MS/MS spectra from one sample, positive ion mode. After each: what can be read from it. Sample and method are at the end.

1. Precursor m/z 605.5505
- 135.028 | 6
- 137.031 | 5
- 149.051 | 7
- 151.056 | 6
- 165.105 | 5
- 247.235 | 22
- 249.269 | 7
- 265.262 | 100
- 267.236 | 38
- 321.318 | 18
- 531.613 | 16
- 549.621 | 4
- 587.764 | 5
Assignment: Ion formula C39H73O4+; adduct and structure open. This scan alone may not settle the call. Some main peaks are unassigned, so the spectrum may be mixed. RT 59.4 min.

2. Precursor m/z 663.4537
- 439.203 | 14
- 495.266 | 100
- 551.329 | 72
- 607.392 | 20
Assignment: [M+H]+ of C42H63O4P, probably Tris(2,4-di-tert-butylphenyl)phosphate, CC(C)(C)c1ccc(OP(=O)(Oc2ccc(C(C)(C)C)cc2C(C)(C)C)Oc2ccc(C(C)(C)C)cc2C(C)(C)C)c(C(C)(C)C)c1. Class: Organic phosphoric acids and derivatives. RT 59.5 min.
Peak assignments: 607.392: C38H56O4P+ loss of C4H8; 551.329: C34H48O4P+; 495.266: C30H40O4P+; 439.203: C26H32O4P+
Chance of each structure for C42H63O4P [M+H]+: Tris(2,4-di-tert-butylphenyl)phosphate, CC(C)(C)c1ccc(OP(=O)(Oc2ccc(C(C)(C)C)cc2C(C)(C)C)Oc2ccc(C(C)(C)C)cc2C(C)(C)C)c(C(C)(C)C)c1, p=0.80; tris(3,5-ditert-butylphenyl) phosphate, CC(C)(C)c1cc(OP(=O)(Oc2cc(C(C)(C)C)cc(C(C)(C)C)c2)Oc2cc(C(C)(C)C)cc(C(C)(C)C)c2)cc(C(C)(C)C)c1, p=0.04; none of these, p=0.16

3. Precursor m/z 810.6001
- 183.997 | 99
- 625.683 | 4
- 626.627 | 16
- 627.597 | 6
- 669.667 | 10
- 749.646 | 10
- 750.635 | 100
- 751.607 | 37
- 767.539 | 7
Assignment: Ion formula probably C46H85NO8P+. Some main peaks are unassigned, so the spectrum may be mixed. RT 59.7 min.

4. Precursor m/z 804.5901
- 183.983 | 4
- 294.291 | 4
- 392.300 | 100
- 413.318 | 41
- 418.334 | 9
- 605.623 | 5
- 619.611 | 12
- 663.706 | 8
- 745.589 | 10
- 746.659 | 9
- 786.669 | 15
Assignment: Ion formula probably C47H83NO7P+. RT 60.3 min.

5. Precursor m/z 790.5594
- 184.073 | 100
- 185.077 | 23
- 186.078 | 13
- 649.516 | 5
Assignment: Tentatively the lipid PS 36:1 (C42H80NO10P, [M+H]+). The call may need more than this one scan. RT 60.5 min.
Peak assignments: 649.516: C36H74O7P+; 184.073: C5H15NO4P+

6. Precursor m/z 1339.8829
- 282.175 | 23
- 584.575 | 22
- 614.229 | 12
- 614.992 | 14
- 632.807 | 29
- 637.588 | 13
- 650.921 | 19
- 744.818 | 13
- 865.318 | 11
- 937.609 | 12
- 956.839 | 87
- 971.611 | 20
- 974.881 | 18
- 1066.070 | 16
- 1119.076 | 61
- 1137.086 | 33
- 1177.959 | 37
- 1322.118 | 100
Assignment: Ion formula probably C68H127N2O23+. This ion alone may not settle the call. Some main peaks are unassigned, so the spectrum may be mixed. RT 60.5 min.

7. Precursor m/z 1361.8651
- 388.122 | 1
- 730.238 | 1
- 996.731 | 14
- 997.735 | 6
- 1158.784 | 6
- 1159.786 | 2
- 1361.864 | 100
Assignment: C68H126N2NaO23+; most likely C68H126N2O23 as [M+Na]+. No structure assigned. RT 60.6 min.
Peak assignments: 1361.864: precursor; 1158.784: C60H113NNaO18+; 388.122: C14H23NNaO10+
Chance of each structure for C68H126N2O23 [M+Na]+: Gb4Cer d18:1/24:0, CCCCCCCCCCCCCC=CC(O)C(COC1OC(CO)C(OC2OC(CO)C(OC3OC(CO)C(O)C(OC4OC(CO)C(O)C(O)C4NC(C)=O)C3O)C(O)C2O)C(O)C1O)NC(=O)CCCCCCCCCCCCCCCCCCCCCCC, p=0.12; none of these, p=0.88

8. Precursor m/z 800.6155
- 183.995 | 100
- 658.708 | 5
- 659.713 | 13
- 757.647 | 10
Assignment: Ion formula probably C45H87NO8P+. This scan alone may not settle the call. RT 60.8 min.

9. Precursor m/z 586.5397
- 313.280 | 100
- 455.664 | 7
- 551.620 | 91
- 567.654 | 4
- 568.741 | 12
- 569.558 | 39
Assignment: Ion formula probably C35H72NO5+. Some main peaks are unassigned, so the spectrum may be mixed. RT 60.9 min.

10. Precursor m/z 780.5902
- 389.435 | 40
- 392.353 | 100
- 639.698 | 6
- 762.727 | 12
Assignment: Ion formula probably C45H83NO7P+. Class: Glycerophospholipids. This scan alone may not settle the call. RT 61.0 min.
Peak assignments: 392.353: C25H46NO2+

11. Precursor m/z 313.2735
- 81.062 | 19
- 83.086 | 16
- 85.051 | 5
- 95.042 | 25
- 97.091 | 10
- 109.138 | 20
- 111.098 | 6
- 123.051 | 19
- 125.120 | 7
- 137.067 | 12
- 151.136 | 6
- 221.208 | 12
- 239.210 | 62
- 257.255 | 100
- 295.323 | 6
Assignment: Ion formula C19H37O3+; adduct and structure open. This scan alone may not settle the call. Some main peaks are unassigned, so the spectrum may be mixed. RT 61.0 min.

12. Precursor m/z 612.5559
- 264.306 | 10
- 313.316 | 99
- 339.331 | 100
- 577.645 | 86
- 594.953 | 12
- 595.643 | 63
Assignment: Ion formula probably C37H74NO5+. This scan alone may not settle the call. Some main peaks are unassigned, so the spectrum may be mixed. RT 61.1 min.

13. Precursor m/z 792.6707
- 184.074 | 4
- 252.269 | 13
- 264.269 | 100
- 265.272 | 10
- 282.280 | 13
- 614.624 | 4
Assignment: Tentatively the lipid HexCer 42:2;O2 (C48H91NO8, [M+H-H2O]+). RT 61.3 min.
Peak assignments: 614.624: C42H80NO+; 282.280: C18H36NO+; 264.269: C18H34N+; 252.269: C17H34N+

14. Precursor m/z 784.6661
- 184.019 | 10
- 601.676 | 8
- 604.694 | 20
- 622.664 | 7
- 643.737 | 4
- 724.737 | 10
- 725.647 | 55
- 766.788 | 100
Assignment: Ion formula C46H90NO8+; adduct and structure open. This scan alone may not settle the call. Some main peaks are unassigned, so the spectrum may be mixed. RT 61.3 min.

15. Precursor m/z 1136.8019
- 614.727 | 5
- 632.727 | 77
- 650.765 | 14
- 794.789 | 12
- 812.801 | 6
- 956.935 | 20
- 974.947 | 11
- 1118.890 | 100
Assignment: Ion formula probably C60H114NO18+. This ion alone may not settle the call. Some main peaks are unassigned, so the spectrum may be mixed. RT 61.4 min.

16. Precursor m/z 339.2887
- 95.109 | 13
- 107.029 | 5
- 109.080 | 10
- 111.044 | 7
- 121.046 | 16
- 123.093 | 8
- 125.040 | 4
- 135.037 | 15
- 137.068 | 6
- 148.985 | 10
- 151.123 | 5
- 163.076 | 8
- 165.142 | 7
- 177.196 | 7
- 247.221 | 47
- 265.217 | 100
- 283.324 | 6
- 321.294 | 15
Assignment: Ion formula probably C21H39O3+. Some main peaks are unassigned, so the spectrum may be mixed. RT 61.5 min.

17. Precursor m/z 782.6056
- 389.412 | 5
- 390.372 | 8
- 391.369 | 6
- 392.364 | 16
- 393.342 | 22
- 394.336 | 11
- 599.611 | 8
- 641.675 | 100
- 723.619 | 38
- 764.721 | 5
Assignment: Ion formula probably C45H85NO7P+. Some main peaks are unassigned, so the spectrum may be mixed. RT 61.5 min.

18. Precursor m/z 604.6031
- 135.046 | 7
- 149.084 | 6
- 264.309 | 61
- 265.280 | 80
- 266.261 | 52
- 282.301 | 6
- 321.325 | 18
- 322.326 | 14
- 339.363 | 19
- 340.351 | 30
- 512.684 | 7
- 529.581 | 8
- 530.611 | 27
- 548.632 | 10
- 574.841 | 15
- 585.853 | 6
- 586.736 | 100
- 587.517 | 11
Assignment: Ion formula C40H78NO2+; adduct and structure open. This scan alone may not settle the call. Some main peaks are unassigned, so the spectrum may be mixed. RT 61.5 min.

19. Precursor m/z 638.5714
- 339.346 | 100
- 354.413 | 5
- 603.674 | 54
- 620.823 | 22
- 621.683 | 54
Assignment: Ion formula probably C39H76NO5+. This scan alone may not settle the call. Some main peaks are unassigned, so the spectrum may be mixed. RT 61.6 min.

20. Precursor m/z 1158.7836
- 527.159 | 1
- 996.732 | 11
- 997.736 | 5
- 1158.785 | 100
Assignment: [M+Na]+ of C60H113NO18; a weak lead is CCCCCCCCCCCCCC=CC(O)C(COC1OC(CO)C(O)C(OC2OC(CO)C(O)C(O)C2O)C1OC1OC(CO)C(O)C(O)C1O)NC(=O)CCCCCCCCCCCCCCCCCCCCCCC or something close to it. Class: Sphingolipids. RT 61.6 min.
Peak assignments: 1158.785: precursor; 996.732: C54H103NNaO13+
Chance of each structure for C60H113NO18 [M+Na]+: CCCCCCCCCCCCCC=CC(O)C(COC1OC(CO)C(O)C(OC2OC(CO)C(O)C(O)C2O)C1OC1OC(CO)C(O)C(O)C1O)NC(=O)CCCCCCCCCCCCCCCCCCCCCCC, p=0.33; CCCCCCCCCCCCCC=CC(O)C(COC1OC(COC2OC(CO)C(OC3OC(CO)C(O)C(O)C3O)C(O)C2O)C(O)C(O)C1O)NC(=O)CCCCCCCCCCCCCCCCCCCCCCC, p=0.09; CCCCCCCCCCCCCC=CC(O)C(COC1OC(CO)C(OC2OC(CO)C(OC3OC(CO)C(O)C(O)C3O)C(O)C2O)C(O)C1O)NC(=O)CCCCCCCCCCCCCCCCCCCCCCC, p=0.07; iGb3Cer d18:1/24:0, CCCCCCCCCCCCCC=CC(O)C(COC1OC(CO)C(OC2OC(CO)C(O)C(OC3OC(CO)C(O)C(O)C3O)C2O)C(O)C1O)NC(=O)CCCCCCCCCCCCCCCCCCCCCCC, p=0.05; none of these, p=0.46

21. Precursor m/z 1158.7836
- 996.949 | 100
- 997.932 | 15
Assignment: Ion formula probably C60H113NNaO18+. This scan alone may not settle the call. RT 61.6 min.

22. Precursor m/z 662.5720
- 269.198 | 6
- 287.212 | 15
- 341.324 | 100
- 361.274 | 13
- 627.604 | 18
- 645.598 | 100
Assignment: Ion formula C41H76NO5+; adduct and structure open. This scan alone may not settle the call. Some main peaks are unassigned, so the spectrum may be mixed. RT 61.6 min.

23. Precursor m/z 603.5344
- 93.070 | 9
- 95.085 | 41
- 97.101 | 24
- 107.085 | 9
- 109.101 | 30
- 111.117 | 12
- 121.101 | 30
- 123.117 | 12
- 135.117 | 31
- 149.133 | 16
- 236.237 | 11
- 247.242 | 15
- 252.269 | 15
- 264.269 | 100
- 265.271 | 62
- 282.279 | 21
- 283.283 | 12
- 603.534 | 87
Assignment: Ion formula probably C39H71O4+. This scan alone may not settle the call. RT 61.6 min.

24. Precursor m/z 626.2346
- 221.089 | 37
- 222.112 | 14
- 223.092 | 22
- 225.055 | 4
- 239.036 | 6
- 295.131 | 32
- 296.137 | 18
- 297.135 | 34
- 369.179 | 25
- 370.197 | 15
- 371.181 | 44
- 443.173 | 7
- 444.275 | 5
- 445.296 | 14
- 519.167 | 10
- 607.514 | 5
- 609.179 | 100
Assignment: Likely siloxane background ion. This scan alone may not settle the call. RT 61.7 min.

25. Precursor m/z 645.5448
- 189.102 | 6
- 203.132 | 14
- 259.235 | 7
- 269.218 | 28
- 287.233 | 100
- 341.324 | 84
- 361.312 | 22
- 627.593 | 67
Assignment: Ion formula probably C41H73O5+. Some main peaks are unassigned, so the spectrum may be mixed. RT 61.7 min.

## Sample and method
Species: Homo sapiens
Acquired on: LTQ Orbitrap Velos
Study design: Primary human lung fibroblasts were infected with recombinant MERS coronavirus (icMERS-CoV) or mock-infected, and cells were collected over a 0 to 48 h time course for lipidomics. The design compares infected with time-matched mock cells, with five replicates per condition.
Sample: time: 36 h; material: primary lung fibroblasts; method: lipidomics LC-MS/MS, positive mode, HSS T3, LTQ Orbitrap Velos; treatment: icMERS-CoV infection
Project: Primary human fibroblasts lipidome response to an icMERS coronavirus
